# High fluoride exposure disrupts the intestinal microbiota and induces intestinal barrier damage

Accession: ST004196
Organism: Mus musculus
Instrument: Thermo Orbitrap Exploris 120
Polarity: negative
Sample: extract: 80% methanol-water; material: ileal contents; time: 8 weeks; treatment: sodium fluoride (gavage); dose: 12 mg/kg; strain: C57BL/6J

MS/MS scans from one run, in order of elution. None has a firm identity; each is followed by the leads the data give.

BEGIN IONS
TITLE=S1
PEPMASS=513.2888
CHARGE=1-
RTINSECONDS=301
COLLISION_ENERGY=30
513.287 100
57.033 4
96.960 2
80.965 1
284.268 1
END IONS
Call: Best ion formula, uncertain: C27H45O7S-.

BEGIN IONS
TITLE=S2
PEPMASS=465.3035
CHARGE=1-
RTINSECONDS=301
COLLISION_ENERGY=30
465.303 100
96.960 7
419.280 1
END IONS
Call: [M-H]- of C27H46O4S; probably cholesterol sulfate, CC(C)CCCC(C)C1CCC2C3CC=C4CC(OS(=O)(=O)O)CCC4(C)C3CCC12C or a near isomer. Likely class: Steroids and steroid derivatives. This scan alone may not settle the call. Confidence 0.75.
Ranked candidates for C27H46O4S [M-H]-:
- cholesterol sulfate, CC(C)CCCC(C)C1CCC2C3CC=C4CC(OS(=O)(=O)O)CCC4(C)C3CCC12C, p=45%
- CC(CCC(C)(C)C)C1CCC2C3CC=C4CC(OS(=O)(=O)O)CCC4(C)C3CCC12C, p=10%
- CC(C)CCCC(C)C1CC2C3CC=C4CC(OS(=O)(=O)O)CCC4(C)C3CCC2(C)C1, p=3%
- other, p=42%

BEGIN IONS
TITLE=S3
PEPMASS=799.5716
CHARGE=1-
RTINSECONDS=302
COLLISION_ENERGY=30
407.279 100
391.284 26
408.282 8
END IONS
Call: Best ion formula, uncertain: C48H79O9-. Confidence 0.58.

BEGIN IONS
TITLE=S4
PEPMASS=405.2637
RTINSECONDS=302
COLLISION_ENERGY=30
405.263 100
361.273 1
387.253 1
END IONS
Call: C24H37O5-; most likely C24H38O5 as [M-H]-. No structure assigned.

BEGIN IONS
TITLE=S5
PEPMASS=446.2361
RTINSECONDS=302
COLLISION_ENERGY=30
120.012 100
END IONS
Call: Candidate ion formulas, none certain: C25H36NO4S- (score 0.64, explains 79%). The first would be C25H37NO4S as [M-H]-.

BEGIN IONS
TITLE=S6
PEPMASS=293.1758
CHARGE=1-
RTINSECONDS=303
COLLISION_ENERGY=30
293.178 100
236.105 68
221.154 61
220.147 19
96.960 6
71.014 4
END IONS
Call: Candidate ion formulas, none certain: C17H25O4- (score 0.69, explains 81%).

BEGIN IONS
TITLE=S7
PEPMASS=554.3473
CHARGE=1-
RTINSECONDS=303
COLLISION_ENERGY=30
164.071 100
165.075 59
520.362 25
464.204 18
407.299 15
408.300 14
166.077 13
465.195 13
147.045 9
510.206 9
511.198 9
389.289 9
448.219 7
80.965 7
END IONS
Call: Composition C33H48NO6-; not identified further.

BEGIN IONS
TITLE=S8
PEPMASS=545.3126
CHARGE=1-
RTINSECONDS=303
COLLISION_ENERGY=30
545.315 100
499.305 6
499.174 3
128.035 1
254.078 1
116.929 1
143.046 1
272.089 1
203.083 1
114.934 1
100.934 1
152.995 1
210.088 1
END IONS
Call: No annotation.

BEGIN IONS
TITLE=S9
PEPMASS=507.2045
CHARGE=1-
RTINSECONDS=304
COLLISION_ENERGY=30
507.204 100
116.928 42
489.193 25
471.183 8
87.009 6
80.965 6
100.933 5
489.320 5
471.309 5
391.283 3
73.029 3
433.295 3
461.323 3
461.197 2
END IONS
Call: Losses from the precursor: H2O to 489.193, 2 H2O to 471.183.

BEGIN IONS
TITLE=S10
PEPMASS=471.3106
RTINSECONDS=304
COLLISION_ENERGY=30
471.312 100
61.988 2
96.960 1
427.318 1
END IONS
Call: Best ion formula, uncertain: C29H43O5-. This scan alone may not settle the call. The spectrum may be mixed.

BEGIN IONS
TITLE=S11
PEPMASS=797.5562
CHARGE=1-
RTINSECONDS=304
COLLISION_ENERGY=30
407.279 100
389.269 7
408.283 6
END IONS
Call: [M-H]- of C48H78O9; a weak lead is CC(CCC(=O)OC1CCC2(C)C(C1)CC(O)C1C2CC(O)C2(C)C(C(C)CCC(=O)O)CCC12)C1CCC2C3C(O)CC4CC(O)CCC4(C)C3CC(O)C12C or something close to it. Likely class: Steroids and steroid derivatives. Confidence 0.51.
Ranked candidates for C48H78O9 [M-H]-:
- CC(CCC(=O)OC1CCC2(C)C(C1)CC(O)C1C2CC(O)C2(C)C(C(C)CCC(=O)O)CCC12)C1CCC2C3C(O)CC4CC(O)CCC4(C)C3CC(O)C12C, p=38%
- CC(CCC(=O)OC(=O)CCC(C)C1CCC2C3C(O)CC4CC(O)CCC4(C)C3CC(O)C12C)C1CCC2C3C(O)CC4CC(O)CCC4(C)C3CC(O)C12C, p=25%
- other, p=37%

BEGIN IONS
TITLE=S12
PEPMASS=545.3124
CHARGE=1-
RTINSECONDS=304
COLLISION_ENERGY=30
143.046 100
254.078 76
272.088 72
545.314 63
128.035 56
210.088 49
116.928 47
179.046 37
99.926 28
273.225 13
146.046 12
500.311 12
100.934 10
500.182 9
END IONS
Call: No annotation.

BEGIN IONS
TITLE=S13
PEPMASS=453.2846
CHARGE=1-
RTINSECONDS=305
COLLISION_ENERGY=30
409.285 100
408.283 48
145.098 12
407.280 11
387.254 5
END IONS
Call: Composition C25H41O7-; not identified further. Much of the strong signal is not assigned to this ion.

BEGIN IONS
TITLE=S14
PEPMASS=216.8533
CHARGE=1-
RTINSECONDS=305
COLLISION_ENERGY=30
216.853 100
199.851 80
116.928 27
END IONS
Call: Reads as inorganic or metal-containing ion. Confidence 0.80.

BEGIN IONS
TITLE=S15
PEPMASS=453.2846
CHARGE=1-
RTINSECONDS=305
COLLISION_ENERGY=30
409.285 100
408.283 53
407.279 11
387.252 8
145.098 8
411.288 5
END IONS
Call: Composition C25H41O7-; not identified further. Much of the strong signal is not assigned to this ion.

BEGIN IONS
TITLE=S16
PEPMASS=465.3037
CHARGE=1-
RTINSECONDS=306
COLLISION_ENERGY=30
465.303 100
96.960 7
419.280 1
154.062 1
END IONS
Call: [M-H]- of C27H46O4S; a weak lead is cholesterol sulfate, CC(C)CCCC(C)C1CCC2C3CC=C4CC(OS(=O)(=O)O)CCC4(C)C3CCC12C or something close to it. Likely class: Steroids and steroid derivatives. Confidence 0.52.
Ranked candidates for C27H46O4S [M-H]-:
- cholesterol sulfate, CC(C)CCCC(C)C1CCC2C3CC=C4CC(OS(=O)(=O)O)CCC4(C)C3CCC12C, p=36%
- CC(C)CCCC(C)C1CCC2C3CC=C4C(OS(=O)(=O)O)CCCC4(C)C3CCC12C, p=12%
- CC(CCC(C)(C)C)C1CCC2C3CC=C4CC(OS(=O)(=O)O)CCC4(C)C3CCC12C, p=8%
- CC(C)CCCC(C)C1CC2C3CC=C4CC(OS(=O)(=O)O)CCC4(C)C3CCC2(C)C1, p=6%
- CC(C)CCCC(C)C1CCC2C3CC=C4CCCC(OS(=O)(=O)O)C4(C)C3CCC12C, p=4%
- other, p=34%

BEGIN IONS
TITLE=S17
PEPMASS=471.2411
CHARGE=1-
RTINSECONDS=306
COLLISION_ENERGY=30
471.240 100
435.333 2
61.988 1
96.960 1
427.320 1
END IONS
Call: Composition C24H39O7S-; not identified further. This scan alone may not settle the call.

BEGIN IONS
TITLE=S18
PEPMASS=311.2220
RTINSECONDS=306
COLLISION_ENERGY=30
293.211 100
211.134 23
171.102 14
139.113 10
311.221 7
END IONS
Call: C18H31O4-; most likely C18H32O4 as [M-H]-. No structure assigned. Likely class: Fatty Acyls. Confidence 1.00.

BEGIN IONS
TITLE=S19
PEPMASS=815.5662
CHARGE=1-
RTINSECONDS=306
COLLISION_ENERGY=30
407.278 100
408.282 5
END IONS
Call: Composition C48H79O10-; not identified further. This scan alone may not settle the call. Confidence 0.96.

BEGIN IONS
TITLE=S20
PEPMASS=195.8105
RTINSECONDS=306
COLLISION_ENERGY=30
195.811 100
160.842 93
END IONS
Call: Reads as inorganic or metal-containing ion. This scan alone may not settle the call. Confidence 0.70.

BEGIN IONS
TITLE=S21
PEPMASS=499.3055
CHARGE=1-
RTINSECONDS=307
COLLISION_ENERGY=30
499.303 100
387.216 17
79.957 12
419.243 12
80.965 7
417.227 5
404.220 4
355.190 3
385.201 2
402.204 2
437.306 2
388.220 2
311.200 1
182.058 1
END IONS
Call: Composition C30H43O6-; not identified further. This scan alone may not settle the call. Confidence 0.97. The spectrum may be mixed.

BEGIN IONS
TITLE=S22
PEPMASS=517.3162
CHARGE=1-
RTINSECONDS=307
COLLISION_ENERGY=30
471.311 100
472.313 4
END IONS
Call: Best ion formula, uncertain: C30H45O7-. Confidence 0.78.

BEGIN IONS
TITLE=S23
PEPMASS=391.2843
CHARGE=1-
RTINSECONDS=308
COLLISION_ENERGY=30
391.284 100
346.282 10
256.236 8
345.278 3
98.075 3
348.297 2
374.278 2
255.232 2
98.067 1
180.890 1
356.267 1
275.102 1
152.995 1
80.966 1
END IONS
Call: Best ion formula, uncertain: C24H39O4-. May be an in-source fragment.

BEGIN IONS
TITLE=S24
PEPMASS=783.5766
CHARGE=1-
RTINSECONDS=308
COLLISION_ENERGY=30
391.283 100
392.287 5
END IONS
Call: Composition C48H79O8-; not identified further.

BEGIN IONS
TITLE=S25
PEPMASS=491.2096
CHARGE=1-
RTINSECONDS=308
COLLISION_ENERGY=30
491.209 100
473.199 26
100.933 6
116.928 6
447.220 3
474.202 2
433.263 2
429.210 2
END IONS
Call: Candidate ion formulas, none certain: C26H35O7S- (score 0.46, explains 47%). Losses from the precursor: H2O to 473.199, CO2 to 447.220.

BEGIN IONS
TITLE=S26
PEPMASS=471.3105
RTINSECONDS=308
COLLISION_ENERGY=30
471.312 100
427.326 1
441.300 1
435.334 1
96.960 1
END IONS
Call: Best ion formula, uncertain: C29H43O5-. The spectrum may be mixed.

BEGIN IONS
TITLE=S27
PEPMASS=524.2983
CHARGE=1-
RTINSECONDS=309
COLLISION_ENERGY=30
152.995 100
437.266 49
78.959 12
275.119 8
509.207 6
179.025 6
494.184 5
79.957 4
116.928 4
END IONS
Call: Tentatively the lipid LPS 18:0 (C24H48NO9P, [M-H]-). Confidence 0.63.

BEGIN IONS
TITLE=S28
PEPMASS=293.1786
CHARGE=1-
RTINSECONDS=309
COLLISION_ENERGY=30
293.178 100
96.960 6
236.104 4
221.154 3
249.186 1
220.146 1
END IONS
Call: [M-H]- of C14H30O4S; a weak lead is Myristyl sulfate, CCCCCCCCCCCCCCOS(=O)(=O)O or something close to it. Likely class: Organic sulfuric acids and derivatives. Confidence 0.52.
Ranked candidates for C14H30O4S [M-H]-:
- Myristyl sulfate, CCCCCCCCCCCCCCOS(=O)(=O)O, p=41%
- sodium-tetradecyl-sulfate, CCCCC(CC)CCC(CC(C)C)OS(=O)(=O)O, p=26%
- 7-methyltridecyl hydrogen sulfate, CCCCCCC(C)CCCCCCOS(=O)(=O)O, p=3%
- other, p=30%

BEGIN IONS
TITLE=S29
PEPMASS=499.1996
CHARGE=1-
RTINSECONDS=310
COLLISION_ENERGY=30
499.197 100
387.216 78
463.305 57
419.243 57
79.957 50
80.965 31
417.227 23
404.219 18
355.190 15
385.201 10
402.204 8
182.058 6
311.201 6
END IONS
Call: C24H35O9S-; most likely C24H36O9S as [M-H]-. No structure assigned. Confidence 0.83.
